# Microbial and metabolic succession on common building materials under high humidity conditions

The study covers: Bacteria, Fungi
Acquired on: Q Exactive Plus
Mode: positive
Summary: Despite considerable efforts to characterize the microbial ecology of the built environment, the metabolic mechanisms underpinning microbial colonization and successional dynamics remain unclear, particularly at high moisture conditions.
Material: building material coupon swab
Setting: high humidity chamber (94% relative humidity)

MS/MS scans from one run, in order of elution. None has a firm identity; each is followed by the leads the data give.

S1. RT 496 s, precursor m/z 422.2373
227.127 / 999 [C12H19O4+], 213.111 / 623 [C11H17O4+], 245.138 / 493 [C12H21O5+], 387.199 / 403 [C19H31O8+ (loss of H2O + NH3)], 217.107 / 388 [C10H17O5+], 231.122 / 370 [C11H19O5+], 199.097 / 340 [C10H15O4+], 171.101 / 333 [C9H15O3+]
143.070 / 325 [C7H11O3+], 157.086 / 323 [C8H13O3+], 269.175 / 224 [C15H25O4+], 229.144 / 217 [C12H21O4+], 125.096 / 201 [C8H13O+], 111.081 / 199 [C7H11O+]
Call: Ion formula probably C19H36NO9+.

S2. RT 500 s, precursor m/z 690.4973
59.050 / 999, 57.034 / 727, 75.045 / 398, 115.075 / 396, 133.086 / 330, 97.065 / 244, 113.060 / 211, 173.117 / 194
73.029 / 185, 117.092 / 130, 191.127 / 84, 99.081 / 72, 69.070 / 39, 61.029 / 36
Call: By mass alone: 117.092 C6H13O2+, 113.060 C6H9O2+, 99.081 C6H11O+, 97.065 C6H9O+, 75.045 C3H7O2+, 73.029 C3H5O2+, 59.050 C3H7O+, 57.034 C3H5O+. Formula: undetermined. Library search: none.

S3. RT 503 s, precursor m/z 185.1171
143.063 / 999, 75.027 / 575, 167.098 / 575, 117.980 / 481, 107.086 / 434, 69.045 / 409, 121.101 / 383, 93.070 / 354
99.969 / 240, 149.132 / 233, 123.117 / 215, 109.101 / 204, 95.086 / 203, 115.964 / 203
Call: Ion formula C10H17O3+; adduct and structure open. This scan alone may not settle the call. Some main peaks are unassigned, so the spectrum may be mixed.

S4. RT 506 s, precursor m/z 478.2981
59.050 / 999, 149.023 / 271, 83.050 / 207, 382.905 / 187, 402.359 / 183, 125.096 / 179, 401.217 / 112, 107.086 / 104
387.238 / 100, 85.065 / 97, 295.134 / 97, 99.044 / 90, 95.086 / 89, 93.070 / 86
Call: By mass alone: 125.096 C8H13O+, 107.086 C8H11+, 99.044 C5H7O2+, 95.086 C7H11+, 93.070 C7H9+, 85.065 C5H9O+, 83.050 C5H7O+, 59.050 C3H7O+. Candidate ion formulas, none certain: C23H44NO9+ (score 0.24, explains 80%). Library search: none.

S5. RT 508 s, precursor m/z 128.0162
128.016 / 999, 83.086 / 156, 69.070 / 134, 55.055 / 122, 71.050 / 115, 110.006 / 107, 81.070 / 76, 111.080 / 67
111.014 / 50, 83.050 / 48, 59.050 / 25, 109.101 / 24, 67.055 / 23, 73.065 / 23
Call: Ion formula C5H6NOS+; adduct and structure open.

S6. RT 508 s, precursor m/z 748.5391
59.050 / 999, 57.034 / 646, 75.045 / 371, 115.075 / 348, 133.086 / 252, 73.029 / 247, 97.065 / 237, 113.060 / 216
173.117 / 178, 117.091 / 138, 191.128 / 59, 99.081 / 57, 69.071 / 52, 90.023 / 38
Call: By mass alone: 117.091 C6H13O2+, 99.081 C6H11O+, 97.065 C6H9O+, 75.045 C3H7O2+, 73.029 C3H5O2+, 69.071 C5H9+, 59.050 C3H7O+, 57.034 C3H5O+. Formula: undetermined. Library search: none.

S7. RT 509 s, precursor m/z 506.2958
227.127 / 999 [C12H19O4+], 245.138 / 894 [C12H21O5+], 171.102 / 286 [C9H15O3+], 301.165 / 170 [C15H25O6+], 163.112 / 162 [C11H15O+], 191.108 / 159, 125.096 / 156 [C8H13O+], 121.101 / 75 [C9H13+]
283.154 / 72 [C15H23O5+], 153.091 / 71 [C9H13O2+], 471.262 / 70, 246.141 / 69, 228.131 / 64, 189.112 / 63 [C9H17O4+]
Call: Ion formula probably C24H44NO10+.

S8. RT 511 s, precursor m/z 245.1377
226.180 / 999, 125.096 / 970 [C8H13O+], 97.101 / 675 [C7H13+], 180.175 / 611, 245.135 / 492 [C12H21O5+ precursor], 171.102 / 477 [C9H15O3+ (loss of C3H6O2)], 107.086 / 429 [C8H11+], 208.169 / 427
163.148 / 364, 95.086 / 358 [C7H11+], 227.183 / 322, 81.070 / 293 [C6H9+], 141.091 / 291 [C8H13O2+], 55.055 / 164 [C4H7+]
Call: Ion formula probably C12H21O5+.
